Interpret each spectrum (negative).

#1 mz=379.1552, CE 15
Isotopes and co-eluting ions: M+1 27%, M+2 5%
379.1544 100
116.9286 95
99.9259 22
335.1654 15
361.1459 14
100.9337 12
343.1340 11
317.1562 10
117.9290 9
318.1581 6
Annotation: Tentative composition C18H28NaO5S-. This ion alone may not settle the call. RT = 572 s

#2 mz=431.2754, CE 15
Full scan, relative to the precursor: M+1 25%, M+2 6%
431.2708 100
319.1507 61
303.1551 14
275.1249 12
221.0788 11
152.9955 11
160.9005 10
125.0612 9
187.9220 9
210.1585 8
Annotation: Candidate ion formulas, none certain: C21H39N2O7- (61% of fragment height). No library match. RT = 561 s

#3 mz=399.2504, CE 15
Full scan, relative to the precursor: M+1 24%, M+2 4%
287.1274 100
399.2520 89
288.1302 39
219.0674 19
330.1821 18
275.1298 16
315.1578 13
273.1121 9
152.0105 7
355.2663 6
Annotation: Candidate ion formulas, none certain: C20H35N2O6- (59% of fragment height). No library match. RT = 573 s

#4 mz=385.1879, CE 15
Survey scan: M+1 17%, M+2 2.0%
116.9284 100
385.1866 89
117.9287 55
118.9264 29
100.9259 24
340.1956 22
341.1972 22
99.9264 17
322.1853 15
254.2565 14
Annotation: Precursor loses CO2 to 341.1972. No formula scored well. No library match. RT = 609 s

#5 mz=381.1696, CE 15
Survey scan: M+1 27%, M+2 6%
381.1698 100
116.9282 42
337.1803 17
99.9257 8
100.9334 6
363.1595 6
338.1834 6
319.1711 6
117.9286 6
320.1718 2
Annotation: Probably not a sample metabolite as such: chromium adduct ion, CrC18H33O5-. RT = 589 s

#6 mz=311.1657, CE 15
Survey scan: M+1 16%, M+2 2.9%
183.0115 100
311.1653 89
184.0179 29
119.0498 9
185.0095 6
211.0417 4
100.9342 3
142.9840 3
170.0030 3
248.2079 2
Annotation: No formula scored well. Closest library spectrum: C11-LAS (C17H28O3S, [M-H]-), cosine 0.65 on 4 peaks; too weak to name it. RT = 605 s

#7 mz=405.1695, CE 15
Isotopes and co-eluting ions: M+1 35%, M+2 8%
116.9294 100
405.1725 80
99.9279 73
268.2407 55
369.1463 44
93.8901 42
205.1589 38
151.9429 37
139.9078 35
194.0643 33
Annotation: Precursor loses 2 H2O to 369.1463. No formula scored well. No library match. RT = 578 s

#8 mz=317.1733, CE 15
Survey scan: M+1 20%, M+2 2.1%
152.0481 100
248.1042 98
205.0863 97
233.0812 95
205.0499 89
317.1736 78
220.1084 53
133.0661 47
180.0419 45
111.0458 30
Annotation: [M-H]- of C19H26O4, probably Cohulupone, CC(C)=CCC1(CC=C(C)C)C(=O)C(=O)C(C(=O)C(C)C)C1=O. RT = 689 s.
Peaks:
317.1736: precursor
233.0812: C13H13O4- (C6H12 lost)
205.0863: C12H13O3-
205.0499: C11H9O4-
133.0661: C9H9O-
111.0458: C6H7O2-
Candidates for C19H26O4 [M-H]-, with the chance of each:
Cohulupone, CC(C)=CCC1(CC=C(C)C)C(=O)C(=O)C(C(=O)C(C)C)C1=O 0.75
not listed 0.25

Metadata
Instrument: Waters SYNAPT G2-S
